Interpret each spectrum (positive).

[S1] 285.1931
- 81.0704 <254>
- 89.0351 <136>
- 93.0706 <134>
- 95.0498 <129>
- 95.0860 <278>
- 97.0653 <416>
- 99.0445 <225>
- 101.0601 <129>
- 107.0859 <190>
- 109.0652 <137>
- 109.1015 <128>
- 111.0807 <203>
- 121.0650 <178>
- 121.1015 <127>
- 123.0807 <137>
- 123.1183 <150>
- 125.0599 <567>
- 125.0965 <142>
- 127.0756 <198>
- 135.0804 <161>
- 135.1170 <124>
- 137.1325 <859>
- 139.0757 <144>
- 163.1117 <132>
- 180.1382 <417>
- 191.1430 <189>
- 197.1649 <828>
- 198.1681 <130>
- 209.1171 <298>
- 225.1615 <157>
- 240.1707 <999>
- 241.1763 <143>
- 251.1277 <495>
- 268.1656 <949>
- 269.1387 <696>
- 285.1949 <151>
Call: Candidate ion formulas, none certain: C13H25N4O3+, score 0.63. If right, neutral C13H24N4O3, [M+H]+. Assuming C13H25N4O3+: fragment formulas: 268.1656 C13H22N3O3+, 240.1707 C12H22N3O2+, 197.1649 C11H21N2O+, 180.1382 C11H18NO+, 163.1117 C11H15O+, 139.0757 C8H11O2+, 137.1325 C10H17+, 135.1170 C10H15+, 127.0756 C7H11O2+, 125.0599 C7H9O2+, 121.1015 C9H13+, 121.0650 C8H9O+, 111.0807 C7H11O+, 109.1015 C8H13+, 109.0652 C7H9O+, 107.0859 C8H11+, 101.0601 C5H9O2+, 99.0445 C5H7O2+, 97.0653 C6H9O+, 95.0860 C7H11+, 95.0498 C6H7O+, 93.0706 C7H9+, 89.0351 C2H5N2O2+, 81.0704 C6H9+. Elutes at 2.8 min.

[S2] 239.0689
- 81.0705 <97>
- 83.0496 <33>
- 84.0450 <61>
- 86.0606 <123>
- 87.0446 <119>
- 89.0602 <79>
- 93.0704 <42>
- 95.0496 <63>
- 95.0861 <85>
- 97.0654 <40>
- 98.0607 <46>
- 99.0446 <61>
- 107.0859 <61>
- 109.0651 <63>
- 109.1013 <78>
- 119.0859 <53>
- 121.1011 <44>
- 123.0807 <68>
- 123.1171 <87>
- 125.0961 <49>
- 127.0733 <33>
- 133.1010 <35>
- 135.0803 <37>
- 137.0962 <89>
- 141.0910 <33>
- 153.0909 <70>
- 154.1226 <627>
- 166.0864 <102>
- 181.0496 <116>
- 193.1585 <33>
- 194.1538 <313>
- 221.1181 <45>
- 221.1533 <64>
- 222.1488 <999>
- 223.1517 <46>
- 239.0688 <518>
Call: Fragments with one fitting formula: 119.0859 C9H11+, 109.0651 C7H9O+, 99.0446 C5H7O2+, 95.0861 C7H11+, 95.0496 C6H7O+, 89.0602 C4H9O2+, 87.0446 C4H7O2+, 86.0606 C4H8NO+, 84.0450 C4H6NO+, 81.0705 C6H9+. Elutes at 3.2 min.

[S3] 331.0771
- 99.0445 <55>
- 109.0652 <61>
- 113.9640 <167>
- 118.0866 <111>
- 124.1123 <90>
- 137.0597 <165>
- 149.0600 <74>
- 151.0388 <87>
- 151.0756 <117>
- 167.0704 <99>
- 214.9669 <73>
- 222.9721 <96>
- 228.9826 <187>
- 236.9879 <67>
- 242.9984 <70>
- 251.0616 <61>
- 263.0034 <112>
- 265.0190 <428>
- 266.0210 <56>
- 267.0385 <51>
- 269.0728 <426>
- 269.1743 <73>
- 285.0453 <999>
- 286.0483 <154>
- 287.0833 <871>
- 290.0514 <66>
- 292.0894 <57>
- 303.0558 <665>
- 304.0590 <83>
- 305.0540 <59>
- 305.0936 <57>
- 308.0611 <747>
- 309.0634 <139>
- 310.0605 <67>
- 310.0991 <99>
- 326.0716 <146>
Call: Fragments with one fitting formula: 124.1123 C8H14N+, 118.0866 C5H12NO2+, 109.0652 C7H9O+, 99.0445 C5H7O2+. Elutes at 3.1 min.

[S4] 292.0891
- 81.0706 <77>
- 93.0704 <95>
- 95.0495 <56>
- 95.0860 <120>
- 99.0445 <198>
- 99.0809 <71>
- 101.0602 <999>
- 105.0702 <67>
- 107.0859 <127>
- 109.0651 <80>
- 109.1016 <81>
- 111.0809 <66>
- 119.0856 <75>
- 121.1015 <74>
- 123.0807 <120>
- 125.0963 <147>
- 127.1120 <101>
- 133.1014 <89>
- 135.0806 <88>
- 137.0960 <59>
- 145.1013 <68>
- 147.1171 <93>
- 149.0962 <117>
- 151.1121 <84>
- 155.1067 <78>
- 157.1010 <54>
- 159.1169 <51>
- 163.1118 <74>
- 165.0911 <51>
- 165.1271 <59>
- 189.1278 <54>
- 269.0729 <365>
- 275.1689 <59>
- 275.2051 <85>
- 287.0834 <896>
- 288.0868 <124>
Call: Fragments with one fitting formula: 111.0809 C7H11O+, 109.0651 C7H9O+, 101.0602 C5H9O2+, 99.0809 C6H11O+, 99.0445 C5H7O2+, 95.0495 C6H7O+, 81.0706 C6H9+. Elutes at 3.2 min.

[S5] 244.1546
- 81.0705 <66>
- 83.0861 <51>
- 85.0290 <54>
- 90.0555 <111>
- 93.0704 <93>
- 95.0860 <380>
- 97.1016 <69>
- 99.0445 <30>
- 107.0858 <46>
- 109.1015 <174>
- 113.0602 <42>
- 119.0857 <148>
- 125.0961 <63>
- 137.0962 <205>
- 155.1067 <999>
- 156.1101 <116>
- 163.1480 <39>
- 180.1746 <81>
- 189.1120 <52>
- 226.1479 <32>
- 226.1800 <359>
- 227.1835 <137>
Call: The ion is C12H22NO4+. This scan alone may not settle the call. Elutes at 3.2 min.
Fragment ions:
  m/z 189.1120 C9H17O4+ loss of C3H5N
  m/z 155.1067 C9H15O2+ loss of C3H7NO2
  m/z 137.0962 C9H13O+ loss of C3H9NO3
  m/z 119.0857 C9H11+ loss of C3H11NO4
  m/z 113.0602 C6H9O2+ loss of C6H13NO2
  m/z 109.1015 C8H13+ loss of C4H9NO4
  m/z 107.0858 C8H11+ loss of C4H11NO4
  m/z 97.1016 C7H13+ loss of C5H9NO4
  m/z 95.0860 C7H11+ loss of C5H11NO4
  m/z 93.0704 C7H9+ loss of C5H13NO4
  m/z 90.0555 C3H8NO2+ loss of C9H14O2
  m/z 85.0290 C4H5O2+ loss of C8H17NO2
  m/z 83.0861 C6H11+ loss of C6H11NO4
  m/z 81.0705 C6H9+ loss of C6H13NO4

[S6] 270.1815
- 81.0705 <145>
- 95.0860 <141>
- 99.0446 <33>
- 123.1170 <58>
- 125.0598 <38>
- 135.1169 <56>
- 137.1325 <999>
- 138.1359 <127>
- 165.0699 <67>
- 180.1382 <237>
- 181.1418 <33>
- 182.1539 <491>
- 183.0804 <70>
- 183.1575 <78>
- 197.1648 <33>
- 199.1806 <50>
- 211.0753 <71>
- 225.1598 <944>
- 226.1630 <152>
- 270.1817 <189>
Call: Precursor loses CH3NO to 225.1598. Fragments with one fitting formula: 137.1325 C10H17+, 135.1169 C10H15+, 123.1170 C9H15+, 95.0860 C7H11+, 81.0705 C6H9+. Candidate ion formulas, none certain: C13H24N3O3+, score 0.20. Elutes at 2.8 min.

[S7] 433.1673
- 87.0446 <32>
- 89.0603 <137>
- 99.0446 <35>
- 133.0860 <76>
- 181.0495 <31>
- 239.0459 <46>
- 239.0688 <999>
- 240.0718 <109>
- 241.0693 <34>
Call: Fragments with one fitting formula: 89.0603 C4H9O2+. Elutes at 3.2 min.

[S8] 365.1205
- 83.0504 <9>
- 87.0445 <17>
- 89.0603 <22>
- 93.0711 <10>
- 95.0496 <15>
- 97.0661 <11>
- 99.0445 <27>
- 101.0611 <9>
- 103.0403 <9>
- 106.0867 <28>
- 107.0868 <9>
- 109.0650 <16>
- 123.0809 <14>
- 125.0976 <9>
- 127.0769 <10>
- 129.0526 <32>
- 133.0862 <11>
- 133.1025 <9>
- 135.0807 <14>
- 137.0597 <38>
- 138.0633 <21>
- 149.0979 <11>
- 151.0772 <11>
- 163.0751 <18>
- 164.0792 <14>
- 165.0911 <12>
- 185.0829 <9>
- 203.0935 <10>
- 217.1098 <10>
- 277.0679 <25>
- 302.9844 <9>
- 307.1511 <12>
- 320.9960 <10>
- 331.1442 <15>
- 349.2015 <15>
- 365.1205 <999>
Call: Ion C16H22NaO8+, likely [M+Na]+ of C16H22O8; structure open. Elutes at 2.6 min.

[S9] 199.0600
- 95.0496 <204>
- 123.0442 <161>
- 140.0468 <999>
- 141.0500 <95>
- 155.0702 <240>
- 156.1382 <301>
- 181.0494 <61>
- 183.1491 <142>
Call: Tentatively Syringic acid, COc1cc(C(=O)O)cc(OC)c1O (C9H10O5, [M+H]+). Likely class: Benzene and substituted derivatives. Elutes at 2.9 min.
Fragment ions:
  m/z 181.0494 C9H9O4+ loss of H2O
  m/z 155.0702 C8H11O3+ loss of CO2
  m/z 140.0468 C7H8O3+•
  m/z 123.0442 C7H7O2+ loss of C2H4O3
  m/z 95.0496 C6H7O+ loss of C3H4O4
Ranked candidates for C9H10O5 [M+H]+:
  0.68 Syringic acid, COc1cc(C(=O)O)cc(OC)c1O
  0.32 other

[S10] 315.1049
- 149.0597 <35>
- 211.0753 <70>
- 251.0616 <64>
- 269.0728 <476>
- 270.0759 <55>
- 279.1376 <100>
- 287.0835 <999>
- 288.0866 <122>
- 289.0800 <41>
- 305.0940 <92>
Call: Likely metal adduct ion. Elutes at 3.1 min.

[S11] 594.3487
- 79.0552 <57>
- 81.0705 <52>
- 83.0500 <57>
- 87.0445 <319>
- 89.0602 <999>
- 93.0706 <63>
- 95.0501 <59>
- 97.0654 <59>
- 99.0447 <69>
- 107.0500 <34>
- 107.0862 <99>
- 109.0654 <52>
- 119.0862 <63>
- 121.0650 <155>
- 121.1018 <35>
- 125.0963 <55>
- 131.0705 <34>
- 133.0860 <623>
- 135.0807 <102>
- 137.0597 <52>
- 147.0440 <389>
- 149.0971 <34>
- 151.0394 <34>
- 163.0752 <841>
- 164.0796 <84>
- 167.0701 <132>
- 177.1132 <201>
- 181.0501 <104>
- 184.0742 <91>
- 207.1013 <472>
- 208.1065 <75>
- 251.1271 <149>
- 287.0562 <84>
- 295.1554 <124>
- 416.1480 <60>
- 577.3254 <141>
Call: Fragments with one fitting formula: 121.0650 C8H9O+, 119.0862 C9H11+, 109.0654 C7H9O+, 107.0862 C8H11+, 99.0447 C5H7O2+, 97.0654 C6H9O+, 93.0706 C7H9+, 89.0602 C4H9O2+, 87.0445 C4H7O2+, 81.0705 C6H9+. Often a marker: 89.0602 (polyethylene glycol unit); isomers are possible. Elutes at 3.4 min.

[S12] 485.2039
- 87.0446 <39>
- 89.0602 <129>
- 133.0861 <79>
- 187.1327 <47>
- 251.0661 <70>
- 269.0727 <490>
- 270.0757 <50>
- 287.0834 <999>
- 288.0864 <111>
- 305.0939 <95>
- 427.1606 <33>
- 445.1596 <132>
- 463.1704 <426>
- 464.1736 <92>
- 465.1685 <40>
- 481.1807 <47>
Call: Fragments with one fitting formula: 89.0602 C4H9O2+. Elutes at 3.2 min.

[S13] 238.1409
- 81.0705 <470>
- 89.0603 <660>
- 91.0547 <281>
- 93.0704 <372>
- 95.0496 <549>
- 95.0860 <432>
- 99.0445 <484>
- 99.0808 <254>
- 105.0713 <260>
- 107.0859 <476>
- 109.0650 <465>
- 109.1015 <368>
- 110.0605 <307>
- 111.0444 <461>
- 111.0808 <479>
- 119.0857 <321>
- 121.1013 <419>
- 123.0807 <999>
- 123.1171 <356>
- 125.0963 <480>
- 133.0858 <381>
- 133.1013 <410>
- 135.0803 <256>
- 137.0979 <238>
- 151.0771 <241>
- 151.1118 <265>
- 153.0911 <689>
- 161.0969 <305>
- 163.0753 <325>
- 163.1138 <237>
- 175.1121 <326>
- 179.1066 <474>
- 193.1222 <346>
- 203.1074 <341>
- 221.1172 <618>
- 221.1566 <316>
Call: Fragments with one fitting formula: 123.1171 C9H15+, 111.0808 C7H11O+, 109.1015 C8H13+, 99.0808 C6H11O+, 99.0445 C5H7O2+, 95.0860 C7H11+, 89.0603 C4H9O2+, 81.0705 C6H9+. Often a marker: 89.0603 (polyethylene glycol unit); isomers are possible. Candidate ion formulas, none certain: C11H21NNaO3+, score 0.21. Elutes at 3.1 min.

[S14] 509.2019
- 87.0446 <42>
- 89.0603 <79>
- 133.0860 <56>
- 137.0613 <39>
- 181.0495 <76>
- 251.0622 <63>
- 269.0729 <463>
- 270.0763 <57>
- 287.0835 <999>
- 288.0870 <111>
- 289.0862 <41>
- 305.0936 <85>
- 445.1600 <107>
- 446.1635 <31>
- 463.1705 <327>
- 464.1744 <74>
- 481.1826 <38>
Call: Fragments with one fitting formula: 89.0603 C4H9O2+. Elutes at 3.2 min.

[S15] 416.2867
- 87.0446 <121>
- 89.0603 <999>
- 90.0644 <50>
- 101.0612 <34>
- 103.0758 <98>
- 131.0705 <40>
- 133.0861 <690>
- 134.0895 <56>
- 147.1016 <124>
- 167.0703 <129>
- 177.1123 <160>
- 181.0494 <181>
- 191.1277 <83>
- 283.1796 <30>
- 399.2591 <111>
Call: Ion C18H42NO9+, likely [M+NH4]+ of C18H38O9; structure open. Likely class: Organooxygen compounds. Elutes at 2.5 min.
Fragment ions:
  m/z 399.2591 C18H39O9+ loss of NH3
  m/z 191.1277 C9H19O4+
  m/z 181.0494 C9H9O4+
  m/z 177.1123 C8H17O4+
  m/z 167.0703 C9H11O3+
  m/z 147.1016 C7H15O3+
  m/z 131.0705 C6H11O3+
  m/z 103.0758 C5H11O2+
  m/z 89.0603 C4H9O2+
  m/z 87.0446 C4H7O2+

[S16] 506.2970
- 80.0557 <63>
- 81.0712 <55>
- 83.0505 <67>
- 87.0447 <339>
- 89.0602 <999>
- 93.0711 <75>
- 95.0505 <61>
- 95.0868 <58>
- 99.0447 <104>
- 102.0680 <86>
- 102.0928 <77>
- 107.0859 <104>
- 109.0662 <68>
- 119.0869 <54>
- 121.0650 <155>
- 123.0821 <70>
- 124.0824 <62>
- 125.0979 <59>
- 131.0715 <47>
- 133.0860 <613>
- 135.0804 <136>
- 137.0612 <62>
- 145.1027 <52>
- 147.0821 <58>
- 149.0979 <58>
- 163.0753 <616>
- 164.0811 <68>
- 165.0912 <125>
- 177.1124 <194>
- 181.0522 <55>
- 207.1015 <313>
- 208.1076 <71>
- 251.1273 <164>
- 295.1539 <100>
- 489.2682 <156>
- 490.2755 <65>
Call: Tentatively CC(=O)c1ccc(OCCOCCOCCOCCOCCOCCOCCOCCO)cc1 or a related isomer (C24H40O10, [M+NH4]+). Elutes at 3.3 min.
Fragment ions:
  m/z 489.2682 C24H41O10+ loss of NH3
  m/z 251.1273 C14H19O4+
  m/z 207.1015 C12H15O3+
  m/z 177.1124 C8H17O4+
  m/z 165.0912 C10H13O2+
  m/z 163.0753 C10H11O2+
  m/z 121.0650 C8H9O+
  m/z 107.0859 C8H11+
  m/z 99.0447 C5H7O2+
  m/z 89.0602 C4H9O2+
  m/z 87.0447 C4H7O2+
Ranked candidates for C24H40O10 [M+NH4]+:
  0.31 CC(=O)c1ccc(OCCOCCOCCOCCOCCOCCOCCOCCO)cc1
  0.69 other

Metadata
Listed for the study as a whole: Homo sapiens, environmental samples
Instrument: Orbitrap (Q-Exactive)
Preparation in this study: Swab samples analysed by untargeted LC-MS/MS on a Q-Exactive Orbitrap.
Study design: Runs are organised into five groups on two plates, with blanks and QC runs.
Material: swab
